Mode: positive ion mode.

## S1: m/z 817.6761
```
mz[817.6716] = 10.96 "C46H94N2O7P+ (precursor)"
mz[762.4877] = 8.94
mz[739.0621] = 10.79
mz[684.9374] = 10.46
mz[633.6311] = 9.28 "C41H81N2O2+"
mz[578.5221] = 8.94
mz[470.0533] = 8.94
mz[469.2692] = 8.43
mz[427.2161] = 8.09
mz[302.8232] = 9.44
mz[292.2286] = 9.11 "C18H30NO2+"
mz[204.0839] = 7.93
mz[185.0730] = 9.44
mz[184.0733] = 100.00 "C5H15NO4P+"
mz[175.0344] = 8.43
mz[125.0037] = 9.28
mz[106.9637] = 10.79
mz[95.0867] = 14.16 "C7H11+"
```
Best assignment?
A weak lead: PC O-38:2, C46H90NO7P, [M+NH4]+. A better scan would help confirm this. Estimated probability 0.69. tR 7.8 min.

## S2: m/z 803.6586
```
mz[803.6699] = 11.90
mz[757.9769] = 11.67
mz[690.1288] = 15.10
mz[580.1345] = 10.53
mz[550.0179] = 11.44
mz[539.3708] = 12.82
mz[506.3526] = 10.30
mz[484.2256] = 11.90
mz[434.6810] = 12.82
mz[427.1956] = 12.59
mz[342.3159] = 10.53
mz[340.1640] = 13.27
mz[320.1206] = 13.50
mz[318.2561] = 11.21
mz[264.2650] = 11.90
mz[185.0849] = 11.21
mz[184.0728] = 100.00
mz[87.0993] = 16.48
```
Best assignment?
Ion formula probably C45H92N2O7P+. A better scan would help confirm this. tR 7.1 min.

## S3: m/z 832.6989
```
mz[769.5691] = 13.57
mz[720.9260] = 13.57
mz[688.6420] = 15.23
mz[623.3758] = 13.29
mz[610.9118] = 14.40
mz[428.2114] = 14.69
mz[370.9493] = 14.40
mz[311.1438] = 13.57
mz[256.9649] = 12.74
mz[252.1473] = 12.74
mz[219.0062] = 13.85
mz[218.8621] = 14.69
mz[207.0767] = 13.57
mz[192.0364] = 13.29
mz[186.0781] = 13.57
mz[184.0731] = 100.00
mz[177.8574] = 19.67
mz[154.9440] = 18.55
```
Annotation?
Ion formula probably C47H96N2O7P+. What was isolated is the M+1 isotope of that ion. tR 7.4 min.

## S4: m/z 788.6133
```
mz[786.5984] = 5.62
mz[755.4562] = 5.38
mz[613.3262] = 6.82
mz[606.5535] = 5.98 "C35H77NO4P+"
mz[605.5596] = 10.05 "C36H78O4P+"
mz[604.5331] = 5.62 "C38H70NO4+"
mz[520.3323] = 5.38
mz[365.1107] = 6.22
mz[339.2774] = 6.10
mz[186.0807] = 11.13
mz[185.0782] = 12.68
mz[184.1038] = 6.94
mz[184.0726] = 100.00 "C5H15NO4P+"
mz[167.9850] = 6.58
mz[146.9846] = 7.89 "C4H4O4P+"
mz[137.1348] = 6.70
mz[104.1089] = 6.94
mz[87.0474] = 7.42
```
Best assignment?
Likely the lipid PC 36:1 (C44H86NO8P, [M+H]+). Estimated probability 0.74. tR 7.7 min.

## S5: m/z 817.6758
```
mz[817.6702] = 9.11 "C46H94N2O7P+ (precursor)"
mz[815.5425] = 29.83
mz[815.4912] = 8.89
mz[748.5119] = 10.93
mz[676.6342] = 9.80 "C40H87NO4P+"
mz[665.9423] = 9.80
mz[661.5994] = 8.89
mz[645.4904] = 8.89 "C36H70O7P+"
mz[605.5680] = 10.71
mz[603.6129] = 10.25
mz[579.2878] = 13.44
mz[398.8881] = 9.80
mz[297.1769] = 10.71
mz[280.9160] = 9.56
mz[185.0762] = 22.33
mz[184.0728] = 100.00 "C5H15NO4P+"
mz[165.1656] = 11.39
mz[89.8743] = 15.26
```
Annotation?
Likely the lipid PC O-38:2 (C46H90NO7P, [M+NH4]+). A better scan would help confirm this. Estimated probability 0.79. tR 7.2 min.

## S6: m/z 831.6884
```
mz[829.5632] = 13.62
mz[691.6071] = 11.21 "C39H84N2O5P+"
mz[690.4836] = 11.43
mz[688.6357] = 11.43 "C41H87NO4P+"
mz[679.0606] = 12.52
mz[648.6351] = 14.94
mz[631.6008] = 11.65
mz[576.5297] = 10.99
mz[427.0885] = 10.77
mz[337.2773] = 12.08
mz[200.0909] = 14.94 "C9H14NO4+"
mz[185.0750] = 14.28
mz[184.0747] = 100.00
mz[170.0705] = 10.77
mz[147.9140] = 12.08
mz[144.0639] = 11.65
mz[136.9881] = 16.04
mz[124.9968] = 10.77
```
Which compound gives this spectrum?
Ion formula probably C47H96N2O7P+. tR 7.5 min.

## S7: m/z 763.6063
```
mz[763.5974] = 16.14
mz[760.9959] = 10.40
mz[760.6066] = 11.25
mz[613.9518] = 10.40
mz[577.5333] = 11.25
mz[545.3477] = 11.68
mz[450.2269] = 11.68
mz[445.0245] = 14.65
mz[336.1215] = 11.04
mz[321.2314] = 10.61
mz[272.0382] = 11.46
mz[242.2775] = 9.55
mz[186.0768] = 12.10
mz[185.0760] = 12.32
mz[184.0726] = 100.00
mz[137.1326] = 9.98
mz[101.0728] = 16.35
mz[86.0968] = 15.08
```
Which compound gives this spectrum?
Small ions: 137.1326 C10H17+, 86.0968 C5H12N+. No formula scored well. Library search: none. tR 7.2 min.

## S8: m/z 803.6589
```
mz[803.6597] = 9.68 "C45H92N2O7P+ (precursor)"
mz[737.0099] = 7.53
mz[469.7646] = 7.84
mz[394.2917] = 7.53
mz[366.3765] = 7.37
mz[339.2883] = 7.84 "C21H39O3+"
mz[311.2873] = 8.60
mz[274.9771] = 7.53
mz[221.0553] = 10.29
mz[198.9678] = 7.53
mz[195.0728] = 9.06
mz[186.0788] = 11.36
mz[185.0774] = 8.60
mz[184.0739] = 100.00 "C5H15NO4P+"
mz[156.9670] = 10.14
mz[151.1494] = 7.99 "C11H19+"
mz[124.9969] = 7.84 "C4HN2O3+"
mz[81.0723] = 8.91
```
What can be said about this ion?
Ion formula probably C45H92N2O7P+. tR 7.8 min.

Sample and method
MS platform: maXis
Sample metadata: run type: blank
Data set: CF Strains ASM Media
